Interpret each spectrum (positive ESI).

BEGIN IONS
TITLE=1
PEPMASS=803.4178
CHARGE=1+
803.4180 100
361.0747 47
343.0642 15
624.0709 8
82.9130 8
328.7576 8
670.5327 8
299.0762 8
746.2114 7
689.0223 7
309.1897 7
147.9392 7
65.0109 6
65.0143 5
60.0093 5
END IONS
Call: The ion is C41H64NaO14+. Observed at 425 s.

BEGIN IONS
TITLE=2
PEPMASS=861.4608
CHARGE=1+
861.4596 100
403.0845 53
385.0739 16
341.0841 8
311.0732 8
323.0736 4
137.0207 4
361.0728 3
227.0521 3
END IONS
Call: Tentative composition C44H70NaO15+. Observed at 430 s.
Assigned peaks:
  137.0207 = C5H6NaO3+
  227.0521 = C8H12NaO6+
  311.0732 = C12H16NaO8+
  323.0736 = C13H16NaO8+
  341.0841 = C13H18NaO9+
  385.0739 = C14H18NaO11+
  403.0845 = C14H20NaO12+
  861.4596 = precursor

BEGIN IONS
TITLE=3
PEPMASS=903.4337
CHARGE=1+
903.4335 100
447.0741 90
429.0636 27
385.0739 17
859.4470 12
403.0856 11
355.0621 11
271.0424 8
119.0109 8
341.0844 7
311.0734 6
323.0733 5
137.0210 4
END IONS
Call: Ion C45H68NaO17+, likely [M+Na]+ of C45H68O17; structure open. Class: Prenol lipids. Observed at 432 s.
Assigned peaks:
  119.0109 = C5H4NaO2+
  137.0210 = C5H6NaO3+
  271.0424 = C9H12NaO8+
  311.0734 = C12H16NaO8+
  323.0733 = C13H16NaO8+
  341.0844 = C13H18NaO9+
  385.0739 = C14H18NaO11+
  403.0856 = C14H20NaO12+
  429.0636 = C15H18NaO13+
  447.0741 = C15H20NaO14+
  859.4470 = C44H68NaO15+ (loss of CO2)
  903.4335 = precursor

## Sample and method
Organism: Galega officinalis
Mass spectrometer: Orbitrap Fusion
Setting: botanical garden, adult live plants
Dataset: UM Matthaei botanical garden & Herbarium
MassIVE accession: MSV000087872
